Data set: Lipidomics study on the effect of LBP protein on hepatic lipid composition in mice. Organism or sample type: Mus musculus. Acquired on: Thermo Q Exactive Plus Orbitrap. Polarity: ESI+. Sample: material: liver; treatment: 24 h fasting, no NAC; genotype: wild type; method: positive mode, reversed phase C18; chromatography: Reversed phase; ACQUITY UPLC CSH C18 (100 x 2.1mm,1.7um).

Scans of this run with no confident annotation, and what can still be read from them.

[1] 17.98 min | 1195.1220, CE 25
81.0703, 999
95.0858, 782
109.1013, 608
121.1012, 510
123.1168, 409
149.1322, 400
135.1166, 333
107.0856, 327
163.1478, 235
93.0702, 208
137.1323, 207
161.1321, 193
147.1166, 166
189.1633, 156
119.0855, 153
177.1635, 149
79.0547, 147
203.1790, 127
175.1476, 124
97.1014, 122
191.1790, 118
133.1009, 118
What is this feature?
By mass alone: 163.1478 C12H19+, 161.1321 C12H17+, 149.1322 C11H17+, 147.1166 C11H15+, 137.1323 C10H17+, 135.1166 C10H15+, 133.1009 C10H13+, 123.1168 C9H15+, 121.1012 C9H13+, 119.0855 C9H11+, 109.1013 C8H13+, 107.0856 C8H11+, 97.1014 C7H13+, 95.0858 C7H11+, 93.0702 C7H9+, 81.0703 C6H9+, 79.0547 C6H7+. No formula scored well. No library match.

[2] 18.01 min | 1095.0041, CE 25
797.7363, 999 (C53H97O4+)
599.5024, 698
81.0703, 139 (C6H9+)
95.0858, 136 (C7H11+)
799.7523, 92 (C53H99O4+)
109.1013, 89 (C8H13+)
461.4704, 89
263.2362, 85
97.1013, 65 (C7H13+)
123.1168, 64 (C9H15+)
83.0859, 63 (C6H11+)
795.7200, 61
121.1012, 50 (C9H13+)
1077.9760, 48 (C71H129O6+ (NH3 lost))
571.4711, 43
245.2263, 42 (C18H29+)
93.0701, 38
135.1166, 38
337.2718, 37
137.1324, 37
163.1476, 35
535.5074, 35
Identity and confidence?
Tentative composition C71H132NO6+.

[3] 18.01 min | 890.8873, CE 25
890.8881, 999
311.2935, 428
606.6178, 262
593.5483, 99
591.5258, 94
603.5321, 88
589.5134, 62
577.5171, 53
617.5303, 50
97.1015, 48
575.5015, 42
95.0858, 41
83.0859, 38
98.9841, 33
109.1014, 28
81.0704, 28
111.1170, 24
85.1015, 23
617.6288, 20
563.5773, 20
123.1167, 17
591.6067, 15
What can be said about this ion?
By mass alone: 111.1170 C8H15+, 109.1014 C8H13+, 97.1015 C7H13+, 95.0858 C7H11+, 85.1015 C6H13+, 83.0859 C6H11+, 81.0704 C6H9+. No formula scored well. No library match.

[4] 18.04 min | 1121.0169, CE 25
825.7681, 999 (C55H101O4+)
597.4870, 678
823.7518, 594 (C55H99O4+)
95.0858, 240 (C7H11+)
81.0703, 230 (C6H9+)
261.2202, 176
163.1477, 149 (C12H19+)
243.2101, 148 (C18H27+)
121.1013, 142 (C9H13+)
337.2723, 138
563.5388, 130
489.5000, 120
109.1015, 119 (C8H13+)
93.0702, 118 (C7H9+)
97.1015, 109 (C7H13+)
107.0857, 100 (C8H11+)
83.0858, 100 (C6H11+)
149.1321, 83 (C11H17+)
135.1168, 82 (C10H15+)
79.0546, 75 (C6H7+)
123.1165, 75 (C9H15+)
177.1634, 74 (C13H21+)
What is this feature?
Tentative composition C73H134NO6+.

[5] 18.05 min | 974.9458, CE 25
647.6328, 999 (C43H83O3+)
85.1016, 326 (C6H13+)
619.6020, 307 (C41H79O3+)
675.6631, 267
673.6487, 229 (C45H85O3+)
97.1014, 222 (C7H13+)
83.0859, 172 (C6H11+)
88.1124, 157
701.6786, 142
111.1169, 117 (C8H15+)
633.5807, 115 (C41H77O4+)
95.0858, 115 (C7H11+)
659.5968, 109
687.6280, 104
81.0703, 95 (C6H9+)
102.1279, 95
591.5706, 92 (C39H75O3+)
109.1013, 80 (C8H13+)
605.5494, 67 (C39H73O4+)
645.6191, 53 (C43H81O3+)
125.1323, 49 (C9H17+)
123.1166, 46 (C9H15+)
Best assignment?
Tentative composition C63H124NO5+.

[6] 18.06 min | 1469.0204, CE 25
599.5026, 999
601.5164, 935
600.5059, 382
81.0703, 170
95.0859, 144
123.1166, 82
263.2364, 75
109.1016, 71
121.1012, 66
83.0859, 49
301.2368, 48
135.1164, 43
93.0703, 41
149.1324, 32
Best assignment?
The ion is C81H148NO17P2+. Much of the strong signal is not assigned to this ion.

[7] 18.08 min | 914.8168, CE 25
601.5173, 999
81.0703, 879 (C6H9+)
95.0858, 829 (C7H11+)
615.5110, 688
617.5404, 614 (C39H71NO4+•)
109.1012, 488 (C8H13+)
88.1125, 478
135.1165, 423 (C10H15+)
121.1012, 417 (C9H13+)
83.0859, 392 (C6H11+)
97.1014, 327 (C7H13+)
599.5030, 306 (C39H67O4+)
93.0701, 300 (C7H9+)
277.2155, 300 (C18H29O2+)
123.1167, 279 (C9H15+)
107.0857, 257 (C8H11+)
603.5327, 230
149.1323, 221 (C11H17+)
79.0547, 221 (C6H7+)
279.2320, 195 (C18H31O2+)
163.1481, 186 (C12H19+)
137.1324, 174 (C10H17+)
Best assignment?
The ion is C58H108NO6+. Likely class: Glycerolipids. Confidence 0.99.

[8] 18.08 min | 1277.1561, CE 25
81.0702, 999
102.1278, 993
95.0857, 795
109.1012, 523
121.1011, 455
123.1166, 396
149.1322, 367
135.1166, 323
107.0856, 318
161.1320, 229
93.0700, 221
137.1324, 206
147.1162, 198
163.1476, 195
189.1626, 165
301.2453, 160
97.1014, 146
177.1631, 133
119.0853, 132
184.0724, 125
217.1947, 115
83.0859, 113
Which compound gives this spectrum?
By mass alone: 149.1322 C11H17+, 137.1324 C10H17+, 135.1166 C10H15+, 123.1166 C9H15+, 121.1011 C9H13+, 119.0853 C9H11+, 109.1012 C8H13+, 107.0856 C8H11+, 102.1278 C6H16N+, 97.1014 C7H13+, 95.0857 C7H11+, 93.0700 C7H9+, 83.0859 C6H11+, 81.0702 C6H9+. No formula scored well. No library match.

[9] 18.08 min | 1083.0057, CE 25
785.7375, 999 (C52H97O4+)
601.5173, 525
783.7241, 488 (C52H95O4+)
573.4877, 340
811.7491, 231
81.0703, 218 (C6H9+)
95.0858, 201 (C7H11+)
599.5059, 187 (C39H67O4+)
109.1013, 140 (C8H13+)
787.7540, 111 (C52H99O4+)
83.0860, 108 (C6H11+)
263.2354, 106
97.1014, 105 (C7H13+)
809.7329, 102
123.1165, 99 (C9H15+)
121.1010, 98 (C9H13+)
135.1166, 92 (C10H15+)
149.1322, 83 (C11H17+)
102.1279, 75
184.0719, 74
447.4554, 68 (C31H59O+)
85.1015, 66 (C6H13+)
Annotation?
Likely formula C70H128O6 ([M+NH4]+, ion C70H132NO6+). Likely class: Glycerolipids. This scan alone may not settle the call. Confidence 0.86.

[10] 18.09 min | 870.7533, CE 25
575.5018, 999
599.5023, 514 (C39H67O4+)
95.0858, 295 (C7H11+)
81.0703, 279 (C6H9+)
109.1012, 175 (C8H13+)
263.2362, 141
123.1167, 128 (C9H15+)
83.0859, 107 (C6H11+)
573.4866, 91 (C37H65O4+)
121.1012, 85 (C9H13+)
135.1165, 71 (C10H15+)
601.5182, 70 (C39H69O4+)
93.0701, 69 (C7H9+)
137.1322, 66 (C10H17+)
97.1015, 65 (C7H13+)
239.2363, 60 (C16H31O+)
107.0857, 59 (C8H11+)
85.1015, 54 (C6H13+)
313.2728, 52
163.1477, 51 (C12H19+)
245.2258, 51 (C18H29+)
133.1009, 51 (C10H13+)
What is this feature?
The ion is C55H100NO6+. Confidence 0.98.

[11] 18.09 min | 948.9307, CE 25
88.1124, 999
621.6168, 221 (C41H81O3+)
85.1016, 212 (C6H13+)
675.6635, 208 (C45H87O3+)
649.6510, 207 (C43H85O3+)
647.6329, 183 (C43H83O3+)
603.5341, 126
619.6009, 123 (C41H79O3+)
95.0858, 87 (C7H11+)
601.5166, 74
649.5204, 70
633.5814, 69
81.0703, 69 (C6H9+)
651.5330, 66
97.1014, 63 (C7H13+)
661.6130, 62
83.0859, 53 (C6H11+)
109.1013, 43 (C8H13+)
593.5877, 43 (C39H77O3+)
102.1281, 42
99.1169, 40
577.5160, 37
Best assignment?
Tentative composition C61H122NO5+. This spectrum alone may not be enough to confirm it. Confidence 0.68. The spectrum may be mixed.

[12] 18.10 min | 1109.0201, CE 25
811.7521, 999 (C54H99O4+)
599.5023, 751
95.0857, 167 (C7H11+)
813.7690, 167 (C54H101O4+)
81.0702, 166 (C6H9+)
109.1011, 111 (C8H13+)
475.4861, 108 (C33H63O+)
263.2369, 101 (C18H31O+)
123.1170, 94 (C9H15+)
97.1014, 92 (C7H13+)
809.7401, 83 (C54H97O4+)
83.0860, 79 (C6H11+)
121.1009, 74 (C9H13+)
88.1124, 59
149.1319, 52 (C11H17+)
135.1165, 48 (C10H15+)
163.1481, 44 (C12H19+)
1091.9949, 43 (C72H131O6+ (NH3 lost))
93.0704, 43 (C7H9+)
137.1316, 40
107.0856, 38
549.5239, 37
Annotation?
Tentative composition C72H134NO6+.

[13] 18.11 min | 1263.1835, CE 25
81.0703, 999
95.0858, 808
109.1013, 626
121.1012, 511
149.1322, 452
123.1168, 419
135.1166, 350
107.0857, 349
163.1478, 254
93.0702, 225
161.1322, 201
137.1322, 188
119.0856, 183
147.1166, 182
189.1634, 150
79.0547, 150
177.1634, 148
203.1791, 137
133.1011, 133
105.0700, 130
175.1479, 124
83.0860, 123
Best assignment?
By mass alone: 163.1478 C12H19+, 161.1322 C12H17+, 149.1322 C11H17+, 147.1166 C11H15+, 137.1322 C10H17+, 135.1166 C10H15+, 133.1011 C10H13+, 123.1168 C9H15+, 121.1012 C9H13+, 119.0856 C9H11+, 109.1013 C8H13+, 107.0857 C8H11+, 105.0700 C8H9+, 95.0858 C7H11+, 93.0702 C7H9+, 83.0860 C6H11+, 81.0703 C6H9+, 79.0547 C6H7+. No formula scored well. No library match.

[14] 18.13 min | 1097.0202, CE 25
601.5179, 999
799.7521, 926 (C53H99O4+)
797.7365, 827 (C53H97O4+)
95.0858, 190 (C7H11+)
81.0703, 159 (C6H9+)
573.4865, 149
825.7682, 124 (C55H101O4+)
109.1013, 118 (C8H13+)
461.4712, 113 (C32H61O+)
83.0859, 106 (C6H11+)
97.1014, 106 (C7H13+)
263.2362, 93
121.1011, 88 (C9H13+)
123.1168, 76 (C9H15+)
135.1166, 72 (C10H15+)
265.2519, 70
111.1169, 53 (C8H15+)
137.1321, 48 (C10H17+)
93.0702, 47 (C7H9+)
535.5076, 41
575.5046, 40
149.1322, 40 (C11H17+)
Which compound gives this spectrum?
The ion is C71H134NO6+. Likely class: Glycerolipids. Confidence 0.92.

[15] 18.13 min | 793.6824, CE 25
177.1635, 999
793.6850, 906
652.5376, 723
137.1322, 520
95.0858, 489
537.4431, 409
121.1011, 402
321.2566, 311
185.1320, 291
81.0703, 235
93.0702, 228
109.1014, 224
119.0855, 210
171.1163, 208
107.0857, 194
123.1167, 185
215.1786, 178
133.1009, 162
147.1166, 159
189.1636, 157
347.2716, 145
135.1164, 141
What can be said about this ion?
By mass alone: 147.1166 C11H15+, 137.1322 C10H17+, 135.1164 C10H15+, 133.1009 C10H13+, 123.1167 C9H15+, 121.1011 C9H13+, 119.0855 C9H11+, 109.1014 C8H13+, 107.0857 C8H11+, 95.0858 C7H11+, 93.0702 C7H9+, 81.0703 C6H9+. No formula scored well. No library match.
